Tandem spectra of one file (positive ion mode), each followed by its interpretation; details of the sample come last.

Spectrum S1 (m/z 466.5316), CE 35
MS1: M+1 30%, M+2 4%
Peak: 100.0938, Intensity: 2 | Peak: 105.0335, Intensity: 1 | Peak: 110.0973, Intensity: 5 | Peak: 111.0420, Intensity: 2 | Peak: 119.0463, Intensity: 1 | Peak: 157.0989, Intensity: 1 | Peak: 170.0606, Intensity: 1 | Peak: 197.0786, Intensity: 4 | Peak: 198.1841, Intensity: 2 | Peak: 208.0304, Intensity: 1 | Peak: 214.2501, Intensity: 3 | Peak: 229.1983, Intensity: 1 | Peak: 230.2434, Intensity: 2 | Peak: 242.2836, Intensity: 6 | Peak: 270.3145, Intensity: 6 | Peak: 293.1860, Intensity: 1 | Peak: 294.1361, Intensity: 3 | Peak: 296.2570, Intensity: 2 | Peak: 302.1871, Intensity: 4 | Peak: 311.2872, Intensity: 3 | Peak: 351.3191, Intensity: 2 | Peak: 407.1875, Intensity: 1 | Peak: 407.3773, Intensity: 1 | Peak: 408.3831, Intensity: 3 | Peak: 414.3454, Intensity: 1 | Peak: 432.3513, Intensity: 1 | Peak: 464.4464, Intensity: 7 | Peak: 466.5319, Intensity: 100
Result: Best ion formula, uncertain: C32H68N+. This scan alone may not settle the call. Observed at 60 s.

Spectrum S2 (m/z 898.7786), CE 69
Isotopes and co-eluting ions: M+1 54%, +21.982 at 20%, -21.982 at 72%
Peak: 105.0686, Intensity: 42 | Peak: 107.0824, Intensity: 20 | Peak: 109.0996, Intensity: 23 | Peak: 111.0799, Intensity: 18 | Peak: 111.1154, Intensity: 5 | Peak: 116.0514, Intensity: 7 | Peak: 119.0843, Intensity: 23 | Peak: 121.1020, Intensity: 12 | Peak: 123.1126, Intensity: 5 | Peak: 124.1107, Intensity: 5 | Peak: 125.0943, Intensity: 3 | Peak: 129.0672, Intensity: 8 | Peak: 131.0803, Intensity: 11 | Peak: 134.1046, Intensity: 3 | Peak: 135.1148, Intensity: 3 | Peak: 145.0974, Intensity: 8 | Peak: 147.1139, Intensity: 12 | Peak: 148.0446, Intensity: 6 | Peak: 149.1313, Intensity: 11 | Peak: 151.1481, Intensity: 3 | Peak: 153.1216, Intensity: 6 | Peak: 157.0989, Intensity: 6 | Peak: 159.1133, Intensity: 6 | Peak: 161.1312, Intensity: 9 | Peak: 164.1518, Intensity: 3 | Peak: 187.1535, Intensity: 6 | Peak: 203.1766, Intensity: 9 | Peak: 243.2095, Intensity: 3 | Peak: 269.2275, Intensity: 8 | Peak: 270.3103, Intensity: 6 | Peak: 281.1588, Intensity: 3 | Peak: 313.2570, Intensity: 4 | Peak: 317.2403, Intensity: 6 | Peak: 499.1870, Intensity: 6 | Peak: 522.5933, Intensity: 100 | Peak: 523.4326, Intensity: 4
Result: Composition C57H104NO6+; not identified further. Observed at 60 s.

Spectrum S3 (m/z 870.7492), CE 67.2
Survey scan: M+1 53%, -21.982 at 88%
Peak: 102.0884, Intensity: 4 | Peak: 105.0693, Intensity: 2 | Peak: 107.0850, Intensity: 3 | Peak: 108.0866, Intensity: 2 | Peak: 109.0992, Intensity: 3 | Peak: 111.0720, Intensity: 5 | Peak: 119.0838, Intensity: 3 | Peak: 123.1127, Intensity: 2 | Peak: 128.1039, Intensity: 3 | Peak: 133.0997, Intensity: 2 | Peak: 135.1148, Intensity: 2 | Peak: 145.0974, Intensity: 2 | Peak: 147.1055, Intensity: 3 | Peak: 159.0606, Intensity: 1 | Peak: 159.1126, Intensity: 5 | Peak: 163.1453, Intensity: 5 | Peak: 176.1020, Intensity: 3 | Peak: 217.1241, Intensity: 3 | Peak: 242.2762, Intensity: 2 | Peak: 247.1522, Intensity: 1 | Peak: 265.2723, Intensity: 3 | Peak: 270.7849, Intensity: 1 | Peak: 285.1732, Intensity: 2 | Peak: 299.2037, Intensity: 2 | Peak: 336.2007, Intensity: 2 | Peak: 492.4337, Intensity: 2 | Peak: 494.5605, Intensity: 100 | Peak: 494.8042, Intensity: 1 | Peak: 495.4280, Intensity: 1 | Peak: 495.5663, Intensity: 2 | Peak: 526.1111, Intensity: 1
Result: Best ion formula, uncertain: C55H100NO6+. Class: Glycerolipids. This scan alone may not settle the call. Observed at 60 s.
Peak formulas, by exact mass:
494.5605 C34H72N+

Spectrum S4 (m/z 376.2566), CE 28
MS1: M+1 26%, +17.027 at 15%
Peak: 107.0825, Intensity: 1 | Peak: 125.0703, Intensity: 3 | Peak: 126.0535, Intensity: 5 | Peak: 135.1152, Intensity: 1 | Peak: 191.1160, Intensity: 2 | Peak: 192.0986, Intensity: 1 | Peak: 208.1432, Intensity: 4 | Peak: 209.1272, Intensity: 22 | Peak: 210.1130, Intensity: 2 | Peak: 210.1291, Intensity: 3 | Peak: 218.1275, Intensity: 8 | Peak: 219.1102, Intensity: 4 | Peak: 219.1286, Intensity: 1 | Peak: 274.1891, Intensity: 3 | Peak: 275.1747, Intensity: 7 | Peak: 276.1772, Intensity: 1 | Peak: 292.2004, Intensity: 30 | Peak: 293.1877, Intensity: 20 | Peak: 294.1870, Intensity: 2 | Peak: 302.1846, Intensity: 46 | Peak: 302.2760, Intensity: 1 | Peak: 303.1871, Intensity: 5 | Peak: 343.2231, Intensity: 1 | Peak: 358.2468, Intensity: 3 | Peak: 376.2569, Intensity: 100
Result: [M+H]+ of C21H33N3O3; a weak lead is CC(C)(C)C(=O)Nc1cc(NC(=O)C(C)(C)C)cc(NC(=O)C(C)(C)C)c1 or something close to it. Observed at 62 s.
Peak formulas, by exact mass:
376.2569 precursor
302.1846 C19H26O3+•
292.2004 C18H28O3+•
274.1891 C16H24N3O+
219.1102 C12H15N2O2+
218.1275 C14H18O2+•
191.1160 C11H15N2O+
126.0535 C6H8NO2+
125.0703 C6H9N2O+
Chance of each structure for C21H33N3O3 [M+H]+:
CC(C)(C)C(=O)Nc1cc(NC(=O)C(C)(C)C)cc(NC(=O)C(C)(C)C)c1: 41%
not listed: 59%

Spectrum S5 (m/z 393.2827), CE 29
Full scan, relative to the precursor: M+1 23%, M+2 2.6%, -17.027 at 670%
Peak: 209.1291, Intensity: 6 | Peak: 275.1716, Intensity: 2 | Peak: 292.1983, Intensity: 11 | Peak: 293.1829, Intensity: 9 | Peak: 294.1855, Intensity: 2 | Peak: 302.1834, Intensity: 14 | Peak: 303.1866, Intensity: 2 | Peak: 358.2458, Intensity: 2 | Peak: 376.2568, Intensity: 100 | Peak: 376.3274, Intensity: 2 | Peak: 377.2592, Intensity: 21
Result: Composition C21H37N4O3+; not identified further. Observed at 62 s.

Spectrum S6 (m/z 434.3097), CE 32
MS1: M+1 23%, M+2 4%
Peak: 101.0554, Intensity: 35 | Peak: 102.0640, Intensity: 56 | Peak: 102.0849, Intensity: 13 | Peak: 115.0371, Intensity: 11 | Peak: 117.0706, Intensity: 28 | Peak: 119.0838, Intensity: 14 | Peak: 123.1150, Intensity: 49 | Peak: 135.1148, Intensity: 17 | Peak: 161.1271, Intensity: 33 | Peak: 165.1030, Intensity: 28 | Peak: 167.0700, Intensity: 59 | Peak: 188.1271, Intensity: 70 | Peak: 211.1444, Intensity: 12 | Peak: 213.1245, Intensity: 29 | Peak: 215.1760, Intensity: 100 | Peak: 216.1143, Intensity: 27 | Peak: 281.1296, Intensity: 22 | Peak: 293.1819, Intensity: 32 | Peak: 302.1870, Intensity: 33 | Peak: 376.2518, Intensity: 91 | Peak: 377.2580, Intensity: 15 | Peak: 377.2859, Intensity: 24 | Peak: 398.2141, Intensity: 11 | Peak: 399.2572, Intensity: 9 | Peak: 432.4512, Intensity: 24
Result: Composition C23H40N5O3+; not identified further. Another ion of the same compound would help confirm this. Observed at 62 s.

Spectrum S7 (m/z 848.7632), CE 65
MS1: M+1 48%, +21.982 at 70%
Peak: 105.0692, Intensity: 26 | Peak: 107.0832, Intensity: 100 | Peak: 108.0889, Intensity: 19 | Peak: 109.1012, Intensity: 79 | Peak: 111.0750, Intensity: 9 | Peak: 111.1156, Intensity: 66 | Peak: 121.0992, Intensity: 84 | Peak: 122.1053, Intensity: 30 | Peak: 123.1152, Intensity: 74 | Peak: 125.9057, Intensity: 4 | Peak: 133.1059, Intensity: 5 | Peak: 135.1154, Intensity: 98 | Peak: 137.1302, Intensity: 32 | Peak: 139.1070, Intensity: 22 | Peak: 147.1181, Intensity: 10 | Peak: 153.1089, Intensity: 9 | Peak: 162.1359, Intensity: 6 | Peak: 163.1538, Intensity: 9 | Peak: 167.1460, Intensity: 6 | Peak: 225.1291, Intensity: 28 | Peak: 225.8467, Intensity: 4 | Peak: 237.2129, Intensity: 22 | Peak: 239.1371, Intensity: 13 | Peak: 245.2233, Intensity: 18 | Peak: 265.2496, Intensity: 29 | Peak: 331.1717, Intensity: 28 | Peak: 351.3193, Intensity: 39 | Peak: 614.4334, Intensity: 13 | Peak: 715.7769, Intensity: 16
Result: Best ion formula, uncertain: C53H102NO6+. This scan alone may not settle the call. Observed at 62 s.
Peak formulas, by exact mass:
265.2496 C18H33O+
245.2233 C18H29+
137.1302 C10H17+
135.1154 C10H15+
123.1152 C9H15+
121.0992 C9H13+
111.1156 C8H15+
105.0692 C8H9+

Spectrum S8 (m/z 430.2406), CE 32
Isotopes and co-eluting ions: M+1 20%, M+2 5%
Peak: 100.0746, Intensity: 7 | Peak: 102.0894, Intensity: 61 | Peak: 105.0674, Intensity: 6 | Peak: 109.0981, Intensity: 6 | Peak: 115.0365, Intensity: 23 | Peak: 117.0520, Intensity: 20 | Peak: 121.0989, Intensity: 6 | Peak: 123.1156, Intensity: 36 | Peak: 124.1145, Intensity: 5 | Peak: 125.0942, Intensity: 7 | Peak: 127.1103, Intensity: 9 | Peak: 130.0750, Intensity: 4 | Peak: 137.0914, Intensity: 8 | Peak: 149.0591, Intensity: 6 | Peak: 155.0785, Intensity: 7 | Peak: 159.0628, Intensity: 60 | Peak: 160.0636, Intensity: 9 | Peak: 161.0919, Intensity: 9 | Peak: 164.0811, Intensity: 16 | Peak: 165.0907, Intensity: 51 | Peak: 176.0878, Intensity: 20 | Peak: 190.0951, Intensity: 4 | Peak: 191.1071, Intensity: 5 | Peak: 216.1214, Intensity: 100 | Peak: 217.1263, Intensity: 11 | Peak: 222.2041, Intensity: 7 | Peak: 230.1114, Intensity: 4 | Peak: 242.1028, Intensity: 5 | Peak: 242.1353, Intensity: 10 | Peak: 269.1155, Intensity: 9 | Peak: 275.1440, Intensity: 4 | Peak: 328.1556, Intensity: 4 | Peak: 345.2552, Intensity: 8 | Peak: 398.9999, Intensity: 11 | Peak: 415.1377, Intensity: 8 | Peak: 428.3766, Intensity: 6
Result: Likely COC(=O)CCC(=O)OCCN1C(C)(C)CC(OC(=O)CCC(=O)OC)CC1(C)C (C21H35NO8, [M+H]+). This scan alone may not settle the call. Observed at 62 s.
Peak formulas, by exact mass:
242.1353 C12H20NO4+
216.1214 C10H18NO4+
164.0811 C10H12O2+•
159.0628 C7H11O4+
127.1103 C8H15O+
125.0942 C8H13O+
123.1156 C9H15+
121.0989 C9H13+
102.0894 C5H12NO+
100.0746 C5H10NO+
Chance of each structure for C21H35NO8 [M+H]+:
COC(=O)CCC(=O)OCCN1C(C)(C)CC(OC(=O)CCC(=O)OC)CC1(C)C: 73%
not listed: 27%

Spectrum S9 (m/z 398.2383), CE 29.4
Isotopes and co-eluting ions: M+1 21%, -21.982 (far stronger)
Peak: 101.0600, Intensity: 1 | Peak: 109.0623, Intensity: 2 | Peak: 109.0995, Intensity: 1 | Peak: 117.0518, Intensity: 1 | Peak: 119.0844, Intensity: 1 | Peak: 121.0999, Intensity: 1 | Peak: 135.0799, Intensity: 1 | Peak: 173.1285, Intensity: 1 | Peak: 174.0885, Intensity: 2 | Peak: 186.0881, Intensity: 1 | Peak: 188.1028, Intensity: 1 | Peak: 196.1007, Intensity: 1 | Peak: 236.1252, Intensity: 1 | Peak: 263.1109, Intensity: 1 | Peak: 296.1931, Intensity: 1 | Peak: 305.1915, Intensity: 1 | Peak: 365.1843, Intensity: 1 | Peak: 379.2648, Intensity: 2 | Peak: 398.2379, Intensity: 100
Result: [M+Na]+ of C21H33N3O3; best candidate, uncertain: CC(C)(C)C(=O)Nc1cc(NC(=O)C(C)(C)C)cc(NC(=O)C(C)(C)C)c1. Another ion of the same compound would help confirm this. Observed at 62 s.
Peak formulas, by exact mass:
398.2379 precursor
296.1931 C15H26N3O3+
236.1252 C13H18NO3+
188.1028 C10H15NNaO+
174.0885 C11H12NO+
135.0799 C9H11O+
121.0999 C9H13+
119.0844 C9H11+
109.0995 C8H13+
109.0623 C5H7N3+•

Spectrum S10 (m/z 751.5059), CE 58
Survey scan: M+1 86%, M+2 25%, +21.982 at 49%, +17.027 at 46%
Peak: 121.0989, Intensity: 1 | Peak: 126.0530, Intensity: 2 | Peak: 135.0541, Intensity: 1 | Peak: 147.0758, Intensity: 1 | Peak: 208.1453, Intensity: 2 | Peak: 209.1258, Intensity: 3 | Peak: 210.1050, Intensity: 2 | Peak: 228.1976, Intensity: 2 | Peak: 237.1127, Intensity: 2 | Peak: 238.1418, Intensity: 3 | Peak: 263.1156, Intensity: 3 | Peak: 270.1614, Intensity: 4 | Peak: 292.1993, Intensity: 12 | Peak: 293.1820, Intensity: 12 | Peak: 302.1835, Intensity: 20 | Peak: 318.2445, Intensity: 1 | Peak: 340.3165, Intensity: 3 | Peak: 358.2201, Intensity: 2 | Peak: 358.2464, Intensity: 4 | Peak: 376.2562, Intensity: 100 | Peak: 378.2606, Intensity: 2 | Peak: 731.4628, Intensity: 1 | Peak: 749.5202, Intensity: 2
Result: Best ion formula, uncertain: C42H67N6O6+. Class: Benzene and substituted derivatives. Observed at 63 s.
Peak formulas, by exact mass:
376.2562 C21H34N3O3+
302.1835 C17H24N3O2+
293.1820 C16H25N2O3+
292.1993 C16H26N3O2+

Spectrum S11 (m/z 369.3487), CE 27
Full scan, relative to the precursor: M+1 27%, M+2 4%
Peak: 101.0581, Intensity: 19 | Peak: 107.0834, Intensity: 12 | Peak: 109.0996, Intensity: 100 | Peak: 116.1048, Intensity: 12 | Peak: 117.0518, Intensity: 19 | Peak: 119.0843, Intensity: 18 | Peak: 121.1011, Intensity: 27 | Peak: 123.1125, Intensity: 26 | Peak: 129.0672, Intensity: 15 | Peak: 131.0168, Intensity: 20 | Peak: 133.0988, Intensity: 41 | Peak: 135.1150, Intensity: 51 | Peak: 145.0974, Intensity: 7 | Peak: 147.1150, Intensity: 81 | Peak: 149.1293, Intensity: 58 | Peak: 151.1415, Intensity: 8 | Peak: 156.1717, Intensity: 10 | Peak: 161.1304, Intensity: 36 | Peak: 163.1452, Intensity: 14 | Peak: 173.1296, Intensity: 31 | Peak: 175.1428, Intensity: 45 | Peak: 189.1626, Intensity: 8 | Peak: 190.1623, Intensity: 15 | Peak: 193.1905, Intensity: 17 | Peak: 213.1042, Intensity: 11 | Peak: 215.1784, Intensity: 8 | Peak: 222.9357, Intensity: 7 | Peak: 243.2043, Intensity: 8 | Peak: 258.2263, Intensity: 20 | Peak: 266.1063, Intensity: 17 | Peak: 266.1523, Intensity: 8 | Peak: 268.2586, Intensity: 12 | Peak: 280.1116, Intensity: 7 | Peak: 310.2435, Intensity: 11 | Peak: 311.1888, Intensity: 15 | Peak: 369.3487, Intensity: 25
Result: Composition C27H45+; not identified further. This scan alone may not settle the call. Observed at 63 s.

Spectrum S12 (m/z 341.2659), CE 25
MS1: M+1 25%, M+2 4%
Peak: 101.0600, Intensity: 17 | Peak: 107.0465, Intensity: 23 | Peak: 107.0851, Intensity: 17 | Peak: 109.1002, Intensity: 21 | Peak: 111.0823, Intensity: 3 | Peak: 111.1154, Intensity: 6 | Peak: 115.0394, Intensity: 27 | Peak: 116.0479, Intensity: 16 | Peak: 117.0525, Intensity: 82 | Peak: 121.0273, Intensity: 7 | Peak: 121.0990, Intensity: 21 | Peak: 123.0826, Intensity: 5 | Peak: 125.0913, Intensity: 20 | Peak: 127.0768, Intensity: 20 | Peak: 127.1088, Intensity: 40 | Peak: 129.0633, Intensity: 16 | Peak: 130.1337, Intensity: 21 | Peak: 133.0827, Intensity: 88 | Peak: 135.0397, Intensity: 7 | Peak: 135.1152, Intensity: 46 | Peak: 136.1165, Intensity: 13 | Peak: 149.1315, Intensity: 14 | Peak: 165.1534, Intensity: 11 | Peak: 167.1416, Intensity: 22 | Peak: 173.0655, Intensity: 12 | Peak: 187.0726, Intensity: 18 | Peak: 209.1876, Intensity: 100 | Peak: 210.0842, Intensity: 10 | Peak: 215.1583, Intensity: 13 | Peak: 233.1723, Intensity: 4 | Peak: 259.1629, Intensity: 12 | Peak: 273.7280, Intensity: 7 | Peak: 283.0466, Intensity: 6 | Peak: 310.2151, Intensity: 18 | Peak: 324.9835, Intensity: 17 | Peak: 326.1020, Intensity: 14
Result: Best ion formula, uncertain: C20H37O4+. This scan alone may not settle the call. Observed at 65 s.

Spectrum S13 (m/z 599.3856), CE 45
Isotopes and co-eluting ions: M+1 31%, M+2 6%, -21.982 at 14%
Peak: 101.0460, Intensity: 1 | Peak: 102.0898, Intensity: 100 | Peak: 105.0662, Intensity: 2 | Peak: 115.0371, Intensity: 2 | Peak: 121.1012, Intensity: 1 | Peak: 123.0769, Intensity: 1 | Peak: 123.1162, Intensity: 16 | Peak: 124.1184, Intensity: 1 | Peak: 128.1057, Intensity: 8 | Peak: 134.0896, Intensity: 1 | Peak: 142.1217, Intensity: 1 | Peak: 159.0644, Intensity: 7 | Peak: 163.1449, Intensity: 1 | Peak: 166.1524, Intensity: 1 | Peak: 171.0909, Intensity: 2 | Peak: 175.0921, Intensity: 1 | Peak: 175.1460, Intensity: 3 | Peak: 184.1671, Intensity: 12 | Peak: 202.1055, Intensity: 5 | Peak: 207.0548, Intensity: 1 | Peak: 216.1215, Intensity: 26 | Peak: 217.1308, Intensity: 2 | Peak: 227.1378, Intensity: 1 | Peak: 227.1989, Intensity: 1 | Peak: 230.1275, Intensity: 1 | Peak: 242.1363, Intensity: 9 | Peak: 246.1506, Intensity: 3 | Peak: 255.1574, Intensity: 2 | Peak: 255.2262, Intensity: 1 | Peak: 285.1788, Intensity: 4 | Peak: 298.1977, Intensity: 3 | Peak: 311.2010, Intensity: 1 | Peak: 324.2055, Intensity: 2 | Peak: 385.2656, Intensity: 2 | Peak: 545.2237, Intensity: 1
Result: By mass alone: 159.0644 C8H7N4+, 128.1057 C7H14NO+, 102.0898 C5H12NO+. Observed at 65 s.

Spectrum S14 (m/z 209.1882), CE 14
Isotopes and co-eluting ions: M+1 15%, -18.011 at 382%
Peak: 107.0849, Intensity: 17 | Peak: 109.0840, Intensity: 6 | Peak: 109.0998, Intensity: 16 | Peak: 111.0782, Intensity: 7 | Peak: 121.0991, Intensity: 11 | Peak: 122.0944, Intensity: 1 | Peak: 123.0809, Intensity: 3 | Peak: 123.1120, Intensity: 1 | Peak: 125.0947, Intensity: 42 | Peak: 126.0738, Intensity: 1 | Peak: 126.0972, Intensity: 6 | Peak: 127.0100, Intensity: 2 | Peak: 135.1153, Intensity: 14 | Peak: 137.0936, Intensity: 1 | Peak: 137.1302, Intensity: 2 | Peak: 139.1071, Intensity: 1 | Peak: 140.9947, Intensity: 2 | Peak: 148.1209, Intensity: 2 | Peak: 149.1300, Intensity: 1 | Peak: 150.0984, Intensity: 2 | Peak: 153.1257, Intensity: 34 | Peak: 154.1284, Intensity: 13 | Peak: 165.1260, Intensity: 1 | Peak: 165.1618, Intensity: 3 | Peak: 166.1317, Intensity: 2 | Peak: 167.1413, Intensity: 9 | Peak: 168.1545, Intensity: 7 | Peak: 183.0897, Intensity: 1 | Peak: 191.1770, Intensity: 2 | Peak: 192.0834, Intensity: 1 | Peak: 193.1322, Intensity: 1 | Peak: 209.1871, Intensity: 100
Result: Composition C14H25O+; not identified further. Observed at 65 s.
Peak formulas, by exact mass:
209.1871 precursor
191.1770 C14H23+ (loss of H2O)
167.1413 C11H19O+ (loss of C3H6)
165.1618 C12H21+ (loss of C2H4O)
153.1257 C10H17O+ (loss of C4H8)
137.1302 C10H17+ (loss of C4H8O)
135.1153 C10H15+ (loss of C4H10O)
125.0947 C8H13O+ (loss of C6H12)
121.0991 C9H13+ (loss of C5H12O)
111.0782 C7H11O+ (loss of C7H14)
109.0998 C8H13+
107.0849 C8H11+
Chance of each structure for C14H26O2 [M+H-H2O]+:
2,4,7,9-Tetramethyl-5-decyne-4,7-diol, CC(C)CC(C)(O)C#CC(C)(O)CC(C)C: 22%
not listed: 78%

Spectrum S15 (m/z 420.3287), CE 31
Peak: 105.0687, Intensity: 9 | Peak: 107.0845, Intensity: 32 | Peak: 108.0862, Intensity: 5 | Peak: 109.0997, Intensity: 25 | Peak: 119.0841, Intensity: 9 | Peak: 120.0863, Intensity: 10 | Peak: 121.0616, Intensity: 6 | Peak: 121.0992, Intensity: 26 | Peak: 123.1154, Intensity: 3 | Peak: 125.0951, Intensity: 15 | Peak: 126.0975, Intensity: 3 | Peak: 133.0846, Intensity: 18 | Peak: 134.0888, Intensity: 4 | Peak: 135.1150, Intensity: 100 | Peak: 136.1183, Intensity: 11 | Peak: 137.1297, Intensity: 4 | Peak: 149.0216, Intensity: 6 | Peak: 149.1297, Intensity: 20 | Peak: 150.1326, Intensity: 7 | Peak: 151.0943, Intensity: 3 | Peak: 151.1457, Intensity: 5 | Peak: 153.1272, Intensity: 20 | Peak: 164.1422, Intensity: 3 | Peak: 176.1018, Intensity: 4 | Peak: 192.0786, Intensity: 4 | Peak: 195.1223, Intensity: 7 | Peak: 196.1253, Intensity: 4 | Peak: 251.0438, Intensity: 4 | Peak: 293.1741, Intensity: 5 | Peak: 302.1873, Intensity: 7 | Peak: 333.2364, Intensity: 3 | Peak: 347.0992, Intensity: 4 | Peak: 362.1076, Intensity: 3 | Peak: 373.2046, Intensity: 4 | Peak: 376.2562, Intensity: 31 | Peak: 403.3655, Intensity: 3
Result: Best ion formula, uncertain: C22H46NO6+. The call may need more than this one scan. Observed at 65 s.
Peak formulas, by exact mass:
151.1457 C11H19+
135.1150 C10H15+
125.0951 C8H13O+
121.0992 C9H13+
119.0841 C9H11+
109.0997 C8H13+
107.0845 C8H11+
105.0687 C8H9+

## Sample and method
Species: Homo sapiens
MS platform: Agilent 6550 QTOF
Material: follicular fluid
Clinical group: unexplained infertility
Method: HILIC positive mode
Sample: fertility status: UI; sample source: Follicular fluid
Project: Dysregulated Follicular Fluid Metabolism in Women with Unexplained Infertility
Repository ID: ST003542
